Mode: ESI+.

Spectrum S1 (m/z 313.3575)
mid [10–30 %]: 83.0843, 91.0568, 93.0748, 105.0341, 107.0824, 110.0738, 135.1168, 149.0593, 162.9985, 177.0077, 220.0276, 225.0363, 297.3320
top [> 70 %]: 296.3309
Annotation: Ion formula C20H45N2+; adduct and structure open. Much of the strong signal is not assigned to this ion. Eluted at 6.4 min.

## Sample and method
Study organism: Homo sapiens
Instrument: maXis
Preparation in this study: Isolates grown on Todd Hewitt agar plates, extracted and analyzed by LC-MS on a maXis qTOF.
Medium: Todd Hewitt agar
Material: clinical isolate from cystic fibrosis patient
Study: CF Strains Todd Hewitt Agar
